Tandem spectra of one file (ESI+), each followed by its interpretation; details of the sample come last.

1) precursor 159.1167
90.977 | 14
95.086 | 6 "C7H11+"
105.070 | 5 "C8H9+"
117.070 | 8 "C9H9+"
119.086 | 5 "C9H11+"
128.951 | 9
131.086 | 16 "C10H11+"
144.093 | 16 "C11H12+•"
146.961 | 5
159.117 | 100 "precursor"
What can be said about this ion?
Best ion formula, uncertain: C12H15+. Observed at 6.7 min.

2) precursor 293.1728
97.065 | 4 "C6H9O+"
123.081 | 19
155.068 | 5 "C6H12NaO3+"
175.112 | 6 "C12H15O+"
217.122 | 4
233.115 | 20 "C12H18NaO3+"
235.130 | 44 "C12H20NaO3+"
275.128 | 4
275.160 | 4
293.173 | 100 "precursor"
Identity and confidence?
Best ion formula, uncertain: C15H26NaO4+. Observed at 6.7 min.

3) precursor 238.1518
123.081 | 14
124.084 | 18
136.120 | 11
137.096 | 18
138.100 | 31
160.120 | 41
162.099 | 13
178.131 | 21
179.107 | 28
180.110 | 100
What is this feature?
Ion formula C14H21O3+; adduct and structure open. The selected precursor is its M+1 isotope peak. Observed at 6.7 min.

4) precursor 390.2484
79.055 | 16 "C6H7+"
81.070 | 18 "C6H9+"
97.065 | 38 "C6H9O+"
109.065 | 27 "C7H9O+"
111.081 | 24 "C7H11O+"
113.060 | 16 "C6H9O2+"
115.076 | 100 "C6H11O2+"
123.081 | 30
153.091 | 26 "C9H13O2+"
337.221 | 18
Best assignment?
C19H36NO7+; most likely C19H32O7 as [M+NH4]+. No structure assigned. Observed at 6.8 min.

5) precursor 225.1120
95.086 | 11 "C7H11+"
107.086 | 13 "C8H11+"
109.102 | 23 "C8H13+"
119.086 | 11 "C9H11+"
121.101 | 14
123.081 | 14
137.096 | 13
149.132 | 26
165.091 | 62 "C10H13O2+"
207.138 | 100
Identity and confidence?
Ion formula C12H17O4+; adduct and structure open. Observed at 7.0 min.

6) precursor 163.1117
105.034 | 21 "C7H5O+"
105.070 | 5 "C8H9+"
107.086 | 8 "C8H11+"
117.070 | 17 "C9H9+"
121.101 | 15
135.081 | 6
140.030 | 6
145.065 | 23
145.101 | 14 "C11H13+"
163.112 | 100 "precursor"
What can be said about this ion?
Ion formula C11H15O+; adduct and structure open. Observed at 7.1 min.

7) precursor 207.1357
93.070 | 7 "C7H9+"
95.086 | 6 "C7H11+"
107.086 | 21 "C8H11+"
119.086 | 21 "C9H11+"
121.101 | 11
133.101 | 14
147.117 | 12 "C11H15+"
149.133 | 100 "C11H17+"
189.164 | 22
207.136 | 25 "precursor"
Annotation?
C11H20NaO2+; most likely C11H20O2 as [M+Na]+. No structure assigned. Another ion of the same compound would help confirm this. Observed at 7.2 min.

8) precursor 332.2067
95.086 | 49 "C7H11+"
97.065 | 100 "C6H9O+"
99.081 | 47 "C6H11O+"
109.065 | 53 "C7H9O+"
111.045 | 58 "C6H7O2+"
111.081 | 74 "C7H11O+"
113.060 | 73 "C6H9O2+"
123.081 | 48
195.102 | 57
297.169 | 51 "C16H25O5+"
Best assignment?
Best ion formula, uncertain: C16H30NO6+. Observed at 7.2 min.

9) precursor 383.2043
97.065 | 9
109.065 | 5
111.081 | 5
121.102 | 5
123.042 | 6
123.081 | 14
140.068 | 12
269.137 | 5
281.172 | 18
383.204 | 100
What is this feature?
Fragments with one fitting formula: 111.081 C7H11O+, 109.065 C7H9O+, 97.065 C6H9O+. Observed at 7.3 min.

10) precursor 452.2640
97.065 | 2
107.049 | 4
123.080 | 2
135.081 | 68
161.096 | 2
173.096 | 6 "C12H13O+"
191.107 | 2
209.117 | 100 "C12H17O3+"
249.148 | 2
267.159 | 20 "C15H23O4+"
Best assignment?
[M+NH4]+ of C24H34O7; a weak lead is CC(O)COCC(O)COc1ccc(C(C)(C)c2ccc(OCC(O)CO)cc2)cc1 or something close to it. Observed at 7.3 min.
Chance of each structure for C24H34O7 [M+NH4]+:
  CC(O)COCC(O)COc1ccc(C(C)(C)c2ccc(OCC(O)CO)cc2)cc1: 0.22
  CC(C)(c1ccc(OCC(O)CO)cc1)c1ccc(OCC(O)COCCCO)cc1 (in silico): 0.07
  not listed: 0.71

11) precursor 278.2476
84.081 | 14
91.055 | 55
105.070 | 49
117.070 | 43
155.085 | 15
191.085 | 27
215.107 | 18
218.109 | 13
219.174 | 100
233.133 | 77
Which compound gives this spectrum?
Losses from the precursor: C3H9N to 219.174. Fragments with one fitting formula: 105.070 C8H9+, 91.055 C7H7+, 84.081 C5H10N+. Observed at 7.4 min.

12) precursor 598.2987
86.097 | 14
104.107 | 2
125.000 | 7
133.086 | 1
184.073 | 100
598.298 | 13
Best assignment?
Ranked ion formulas (unconfirmed): C31H45NNaO9+ 0.51. The first would be C31H45NO9 as [M+Na]+. Under C31H45NNaO9+: fragments: 184.073 C10H11NNaO+, 86.097 C5H12N+. Observed at 7.5 min.

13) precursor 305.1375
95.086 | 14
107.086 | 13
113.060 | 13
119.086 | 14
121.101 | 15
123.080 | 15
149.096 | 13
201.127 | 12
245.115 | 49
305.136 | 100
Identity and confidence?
Fragments with one fitting formula: 119.086 C9H11+, 113.060 C6H9O2+, 107.086 C8H11+, 95.086 C7H11+. Observed at 7.6 min.

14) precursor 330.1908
95.086 | 28 "C7H11+"
97.065 | 54 "C6H9O+"
99.044 | 100 "C5H7O2+"
107.086 | 33 "C8H11+"
111.081 | 25 "C7H11O+"
123.081 | 72
135.117 | 29 "C10H15+"
157.086 | 43 "C8H13O3+"
165.091 | 28 "C10H13O2+"
277.180 | 24
Which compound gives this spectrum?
C16H28NO6+; most likely C16H24O6 as [M+NH4]+. No structure assigned. Observed at 7.6 min.

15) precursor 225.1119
95.086 | 36 "C7H11+"
107.086 | 35 "C8H11+"
109.102 | 37 "C8H13+"
119.086 | 43 "C9H11+"
121.101 | 41
149.133 | 100
151.075 | 26 "C9H11O2+"
207.102 | 30 "C12H15O3+"
207.138 | 41
225.112 | 91 "precursor"
Which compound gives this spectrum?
C12H17O4+; most likely C12H16O4 as [M+H]+. No structure assigned. Observed at 7.6 min.

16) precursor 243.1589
81.070 | 27 "C6H9+"
95.086 | 38 "C7H11+"
119.086 | 28 "C9H11+"
123.117 | 23 "C9H15+"
133.101 | 23
161.132 | 82 "C12H17+"
171.117 | 22 "C13H15+"
179.143 | 48 "C12H19O+"
189.127 | 27 "C13H17O+"
243.159 | 100 "precursor"
Identity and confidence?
Tentatively the lipid FA 13:2;O2 (C13H22O4, [M+H]+). Observed at 7.7 min.

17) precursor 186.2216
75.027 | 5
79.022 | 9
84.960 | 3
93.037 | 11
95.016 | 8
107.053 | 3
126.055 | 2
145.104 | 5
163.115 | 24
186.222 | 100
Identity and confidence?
Best ion formula, uncertain: C12H28N+. The call may need more than this one scan. Observed at 7.7 min.

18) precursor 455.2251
97.102 | 3 "C7H13+"
107.086 | 1 "C8H11+"
123.081 | 2
125.097 | 3 "C8H13O+"
171.102 | 2 "C9H15O3+"
189.112 | 3 "C9H17O4+"
211.094 | 17 "C9H16NaO4+"
245.138 | 3 "C12H21O5+"
267.120 | 15 "C12H20NaO5+"
455.225 | 100 "precursor"
Which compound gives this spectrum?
Best ion formula, uncertain: C21H36NaO9+. Observed at 7.8 min.

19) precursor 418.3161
97.065 | 83 "C6H9O+"
99.045 | 36 "C5H7O2+"
107.086 | 68 "C8H11+"
109.101 | 35 "C8H13+"
111.081 | 44 "C7H11O+"
115.076 | 100 "C6H11O2+"
123.081 | 64
135.102 | 33 "C6H15O3+"
213.112 | 56 "C11H17O4+"
355.248 | 46 "C20H35O5+"
Identity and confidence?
Best ion formula, uncertain: C22H44NO6+. Observed at 7.8 min.

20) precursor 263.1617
121.101 | 30
123.081 | 22
147.117 | 8 "C11H15+"
159.117 | 12 "C12H15+"
201.164 | 11
202.989 | 15
205.122 | 10
217.123 | 6
245.153 | 8
263.162 | 100 "precursor"
What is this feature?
Best ion formula, uncertain: C14H24NaO3+. The call may need more than this one scan. Observed at 7.9 min.

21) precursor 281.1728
81.071 | 18 "C6H9+"
107.086 | 19 "C8H11+"
109.065 | 33 "C7H9O+"
109.102 | 22 "C8H13+"
121.101 | 18
123.081 | 55
165.090 | 27 "C8H14NaO2+"
207.136 | 21 "C11H20NaO2+"
263.164 | 36
281.174 | 100 "precursor"
What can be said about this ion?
Best ion formula, uncertain: C14H26NaO4+. The call may need more than this one scan. Observed at 8.0 min.

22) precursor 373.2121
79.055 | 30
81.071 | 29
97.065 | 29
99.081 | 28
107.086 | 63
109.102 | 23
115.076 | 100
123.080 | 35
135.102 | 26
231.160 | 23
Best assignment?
Fragments with one fitting formula: 135.102 C6H15O3+, 115.076 C6H11O2+, 109.102 C8H13+, 107.086 C8H11+, 99.081 C6H11O+, 97.065 C6H9O+, 81.071 C6H9+, 79.055 C6H7+. Observed at 8.0 min.

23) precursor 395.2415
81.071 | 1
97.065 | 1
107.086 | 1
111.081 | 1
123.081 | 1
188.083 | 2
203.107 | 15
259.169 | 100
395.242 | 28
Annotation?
Ranked ion formulas (unconfirmed): C22H35O6+ 0.49. Observed at 8.0 min.

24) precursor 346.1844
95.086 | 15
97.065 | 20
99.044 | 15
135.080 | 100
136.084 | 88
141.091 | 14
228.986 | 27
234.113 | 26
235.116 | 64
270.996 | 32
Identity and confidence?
Fragments with one fitting formula: 141.091 C8H13O2+, 99.044 C5H7O2+, 97.065 C6H9O+, 95.086 C7H11+. Observed at 8.1 min.

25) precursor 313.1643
95.086 | 25 "C7H11+"
123.081 | 100
137.096 | 23
149.096 | 38 "C10H13O+"
151.075 | 22 "C9H11O2+"
165.091 | 63 "C10H13O2+"
169.086 | 44 "C9H13O3+"
193.086 | 68 "C11H13O3+"
211.096 | 78 "C11H15O4+"
239.091 | 37
What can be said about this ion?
C16H25O6+; most likely C16H24O6 as [M+H]+. No structure assigned. Observed at 8.1 min.

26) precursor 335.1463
123.081 | 23
179.105 | 8 "C9H16NaO2+"
223.094 | 6 "C10H16NaO4+"
250.081 | 52 "C11H15NaO5+•"
267.097 | 6
271.122 | 6
277.142 | 13 "C14H22NaO4+"
279.084 | 8 "C12H16NaO6+"
317.173 | 6
335.146 | 100 "precursor"
What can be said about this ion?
C16H24NaO6+; most likely C16H24O6 as [M+Na]+. No structure assigned. Observed at 8.1 min.

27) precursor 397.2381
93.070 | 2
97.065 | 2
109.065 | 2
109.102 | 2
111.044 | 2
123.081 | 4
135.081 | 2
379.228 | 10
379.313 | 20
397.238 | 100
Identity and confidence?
Fragments with one fitting formula: 111.044 C6H7O2+, 109.102 C8H13+, 109.065 C7H9O+, 97.065 C6H9O+, 93.070 C7H9+. Observed at 8.1 min.

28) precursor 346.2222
95.086 | 15 "C7H11+"
97.065 | 18 "C6H9O+"
99.044 | 13 "C5H7O2+"
111.081 | 12 "C7H11O+"
123.081 | 12
135.080 | 15
153.091 | 15 "C9H13O2+"
209.117 | 19
265.180 | 100 "C16H25O3+"
311.186 | 28 "C17H27O5+"
Identity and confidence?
Best ion formula, uncertain: C17H32NO6+. Observed at 8.3 min.

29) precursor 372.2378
95.086 | 31 "C7H11+"
97.065 | 38 "C6H9O+"
109.065 | 31 "C7H9O+"
123.081 | 46
137.060 | 31 "C8H9O2+"
153.091 | 54 "C9H13O2+"
169.086 | 30 "C9H13O3+"
211.133 | 45
319.190 | 100
337.201 | 45 "C19H29O5+"
Annotation?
C19H34NO6+; most likely C19H30O6 as [M+NH4]+. No structure assigned. Observed at 8.3 min.

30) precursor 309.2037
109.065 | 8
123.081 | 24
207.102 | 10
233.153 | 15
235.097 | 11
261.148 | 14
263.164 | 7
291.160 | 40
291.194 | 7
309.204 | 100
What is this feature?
Best ion formula, uncertain: C16H30NaO4+. Observed at 8.4 min.

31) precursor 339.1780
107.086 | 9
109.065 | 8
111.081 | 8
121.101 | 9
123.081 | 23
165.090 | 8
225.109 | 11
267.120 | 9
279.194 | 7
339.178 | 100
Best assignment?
Fragments with one fitting formula: 111.081 C7H11O+, 109.065 C7H9O+, 107.086 C8H11+. Observed at 8.4 min.

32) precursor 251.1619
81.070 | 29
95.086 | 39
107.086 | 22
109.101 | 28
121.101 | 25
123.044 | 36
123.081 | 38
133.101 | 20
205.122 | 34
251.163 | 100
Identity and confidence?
Fragments with one fitting formula: 109.101 C8H13+, 95.086 C7H11+, 81.070 C6H9+. Ranked ion formulas (unconfirmed): C13H24NaO3+ 0.08. Observed at 8.4 min.

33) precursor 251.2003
81.071 | 59 "C6H9+"
95.086 | 89 "C7H11+"
107.086 | 54 "C8H11+"
109.102 | 57 "C8H13+"
119.086 | 56 "C9H11+"
121.101 | 68
123.044 | 92 "C7H7O2+"
123.081 | 95
205.122 | 100
251.201 | 80 "precursor"
What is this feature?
C16H27O2+; most likely C16H26O2 as [M+H]+. No structure assigned. Observed at 8.4 min.

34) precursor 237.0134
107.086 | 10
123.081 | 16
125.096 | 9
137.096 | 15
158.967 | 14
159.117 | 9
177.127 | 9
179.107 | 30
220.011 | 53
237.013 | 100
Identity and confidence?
Best ion formula, uncertain: C12H10ClOS+. Observed at 8.5 min.

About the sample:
Instrument: Q Exactive
Study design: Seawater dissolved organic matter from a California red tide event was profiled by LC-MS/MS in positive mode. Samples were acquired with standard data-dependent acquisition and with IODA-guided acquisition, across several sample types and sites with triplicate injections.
Method: IODA acquisition, positive mode
Run type: blank
Study: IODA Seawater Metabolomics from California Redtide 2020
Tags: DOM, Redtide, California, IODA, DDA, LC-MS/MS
